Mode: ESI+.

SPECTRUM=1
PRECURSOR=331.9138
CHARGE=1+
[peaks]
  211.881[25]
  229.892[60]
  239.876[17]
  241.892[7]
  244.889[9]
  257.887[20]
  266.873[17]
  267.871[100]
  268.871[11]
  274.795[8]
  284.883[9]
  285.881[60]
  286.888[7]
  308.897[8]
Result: Likely inorganic or metal-containing ion. Confidence 0.80. Observed at 12.0 min.

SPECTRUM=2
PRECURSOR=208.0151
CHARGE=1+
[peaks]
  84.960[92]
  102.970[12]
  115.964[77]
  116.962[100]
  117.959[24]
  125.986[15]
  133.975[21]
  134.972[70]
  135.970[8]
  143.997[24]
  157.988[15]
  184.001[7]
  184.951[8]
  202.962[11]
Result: Likely inorganic or metal-containing ion. Confidence 0.80. Observed at 12.0 min.

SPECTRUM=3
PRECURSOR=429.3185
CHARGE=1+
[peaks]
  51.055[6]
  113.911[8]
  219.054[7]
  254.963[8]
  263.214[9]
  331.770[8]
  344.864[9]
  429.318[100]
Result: Composition C22H46NaO6+; not identified further. This ion alone may not settle the call. Observed at 7.2 min.

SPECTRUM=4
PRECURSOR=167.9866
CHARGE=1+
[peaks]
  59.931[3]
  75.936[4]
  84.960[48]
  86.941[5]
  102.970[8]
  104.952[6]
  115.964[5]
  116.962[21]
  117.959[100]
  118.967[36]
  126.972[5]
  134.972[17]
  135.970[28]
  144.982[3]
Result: Likely inorganic or metal-containing ion. Confidence 0.80. Observed at 12.0 min.

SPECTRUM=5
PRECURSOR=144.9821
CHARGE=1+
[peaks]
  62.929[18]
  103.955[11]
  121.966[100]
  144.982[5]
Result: Likely inorganic or metal-containing ion. Confidence 0.80. Observed at 11.0 min.

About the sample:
MS platform: Q Exactive
Sample: method: C18 reverse phase, positive ESI, Q Exactive; run type: standard
Dataset: ONR Primary Bile acids
Keywords: GNPS, Metabolomics, Bile acids
